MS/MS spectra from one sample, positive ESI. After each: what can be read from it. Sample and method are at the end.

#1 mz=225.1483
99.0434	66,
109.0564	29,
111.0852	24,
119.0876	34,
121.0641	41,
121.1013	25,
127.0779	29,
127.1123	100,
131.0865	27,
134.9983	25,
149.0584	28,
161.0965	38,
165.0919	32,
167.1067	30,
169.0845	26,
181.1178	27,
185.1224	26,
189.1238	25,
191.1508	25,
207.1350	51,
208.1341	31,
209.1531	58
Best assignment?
The ion is C13H21O3+. RT = 161 s

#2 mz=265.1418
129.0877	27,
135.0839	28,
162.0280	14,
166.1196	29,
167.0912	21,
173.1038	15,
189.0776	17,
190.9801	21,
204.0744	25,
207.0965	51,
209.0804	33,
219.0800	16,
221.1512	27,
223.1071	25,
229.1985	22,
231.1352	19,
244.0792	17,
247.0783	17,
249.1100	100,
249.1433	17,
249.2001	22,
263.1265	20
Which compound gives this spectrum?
Neutral losses: CO2 to 221.1512, C4H8 to 209.0804. RT = 162 s

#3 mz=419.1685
135.0793	50 = C9H11O+,
167.0669	30,
173.0578	43 = C11H9O2+,
187.0777	28 = C12H11O2+,
188.0440	36,
190.0587	41,
204.0772	42,
205.0860	49 = C12H13O3+,
217.0873	75 = C13H13O3+,
249.1128	100 = C14H17O4+ (C8H10O4 lost),
290.1633	33,
315.0841	48 = C17H15O6+ (C5H12O2 lost),
330.1104	83,
331.1138	30,
336.0902	43,
343.1215	59 = C19H19O6+ (C3H8O2 lost),
369.1296	33 = C21H21O6+ (CH6O2 lost),
371.1556	26,
383.1480	69 = C22H23O6+ (2 H2O lost),
384.1510	27,
401.1581	79 = C22H25O7+ (H2O lost),
402.1717	37
Which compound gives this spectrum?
Tentatively syringaresinol, COc1cc(C2OCC3C(c4cc(OC)c(O)c(OC)c4)OCC23)cc(OC)c1O (C22H26O8, [M+H]+). Likely class: Furanoid lignans. (p = 0.56). RT = 163 s.
Possible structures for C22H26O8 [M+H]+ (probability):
syringaresinol, COc1cc(C2OCC3C(c4cc(OC)c(O)c(OC)c4)OCC23)cc(OC)c1O 56%
something else 44%

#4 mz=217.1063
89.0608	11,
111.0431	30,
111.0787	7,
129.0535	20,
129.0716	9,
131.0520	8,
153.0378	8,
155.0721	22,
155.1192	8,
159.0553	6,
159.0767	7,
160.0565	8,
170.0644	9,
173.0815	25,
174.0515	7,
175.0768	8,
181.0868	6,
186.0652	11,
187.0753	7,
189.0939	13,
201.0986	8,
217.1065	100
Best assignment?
The ion is C10H17O5+. This scan alone may not settle the call. RT = 164 s

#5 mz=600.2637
159.0815	6 = C11H11O+,
161.0911	6,
181.0445	6,
182.0540	6,
205.0880	8,
217.0815	6,
249.1103	100 = C14H17O4+,
250.1144	18,
251.1238	11,
263.1324	6,
267.0818	7 = C20H11O+,
267.1222	56 = C14H19O5+,
268.1240	16,
285.0267	10,
287.0270	6,
295.1371	6 = C12H23O8+,
337.1063	8,
401.1749	7,
418.1028	6 = C16H20NO12+ (C12H22O lost),
451.1362	6,
465.1556	7 = C19H29O13+ (C9H13N lost),
523.1321	6
Which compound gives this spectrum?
Tentatively Lyoniresinol 9'-glucoside, COc1cc(C2c3c(cc(OC)c(O)c3OC)CC(CO)C2COC2OC(CO)C(O)C(O)C2O)cc(OC)c1O or a related isomer (C28H38O13, [M+NH4]+). Likely class: Lignan glycosides. (p = 0.56). RT = 165 s.
Possible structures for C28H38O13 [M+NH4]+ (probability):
Lyoniresinol 9'-glucoside, COc1cc(C2c3c(cc(OC)c(O)c3OC)CC(CO)C2COC2OC(CO)C(O)C(O)C2O)cc(OC)c1O 56%
Lyoniresinol 9-glucoside, COc1cc(C2c3c(cc(OC)c(O)c3OC)CC(COC3OC(CO)C(O)C(O)C3O)C2CO)cc(OC)c1O 20%
COc1cc(C2c3c(cc(OC)c(OC)c3O)CC(COC3OC(CO)C(O)C(O)C3O)C2CO)cc(O)c1OC 9%
COc1cc(C2c3c(cc(OC)c(OC)c3O)CC(CO)C2COC2OC(CO)C(O)C(O)C2O)cc(OC)c1O 3%
something else 12%

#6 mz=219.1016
117.0697	7 = C9H9+ (C4H6O3 lost),
121.1031	7 = C9H13+ (C4H2O3 lost),
130.0734	6,
131.0861	9 = C10H11+ (C3H4O3 lost),
132.0889	6,
137.0580	8 = C8H9O2+ (C5H6O lost),
141.0699	7 = C11H9+ (C2H6O3 lost),
157.0662	9 = C11H9O+ (C2H6O2 lost),
159.0812	10 = C11H11O+ (C2H4O2 lost),
160.0789	6,
163.0744	7 = C10H11O2+ (C3H4O lost),
169.0685	6,
170.0724	6,
174.0641	11,
175.0765	6 = C11H11O2+ (C2H4O lost),
176.0846	6,
184.0882	7,
186.0675	7,
189.0910	14 = C12H13O2+ (CH2O lost),
191.1050	7 = C12H15O2+ (CO lost),
201.0874	16,
219.1008	100 = C13H15O3+ precursor
Identity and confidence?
The ion is C13H15O3+. (p = 0.99). RT = 165 s.
Possible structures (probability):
CC(=O)c1ccc2c(c1)C(O)C(C(C)(C)O)O2 as [M+H-H2O]+ 13%
3-ethenyl-5-methoxy-3,6-dimethyl-2-benzofuran-1-one, C=CC1(C)OC(=O)c2cc(C)c(OC)cc21 as [M+H]+ 3%
something else 84%

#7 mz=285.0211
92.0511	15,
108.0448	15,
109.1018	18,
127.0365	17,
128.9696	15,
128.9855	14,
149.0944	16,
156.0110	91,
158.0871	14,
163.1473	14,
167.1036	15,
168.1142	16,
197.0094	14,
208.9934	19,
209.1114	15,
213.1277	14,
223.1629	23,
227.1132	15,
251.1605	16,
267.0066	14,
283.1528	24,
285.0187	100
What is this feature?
Tentatively Sulfachloropyridazine, Nc1ccc(S(=O)(=O)Nc2ccc(Cl)nn2)cc1 (C10H9ClN4O2S, [M+H]+). RT = 166 s

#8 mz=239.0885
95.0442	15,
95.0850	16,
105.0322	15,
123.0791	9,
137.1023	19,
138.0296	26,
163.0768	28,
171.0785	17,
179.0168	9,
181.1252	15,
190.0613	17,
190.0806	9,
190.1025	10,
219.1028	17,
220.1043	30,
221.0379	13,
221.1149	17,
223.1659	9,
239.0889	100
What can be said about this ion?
The ion is C10H16NaO5+. This ion alone may not settle the call. RT = 166 s

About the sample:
Source given for the study: Homo sapiens
MS platform: maXis
Preparation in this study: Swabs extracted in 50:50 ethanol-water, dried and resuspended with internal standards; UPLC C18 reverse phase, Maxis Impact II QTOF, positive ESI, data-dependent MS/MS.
Time: Week 11
Method: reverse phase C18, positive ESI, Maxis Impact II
Material: shirt swab
Dataset: Lululemon clothes study
Repository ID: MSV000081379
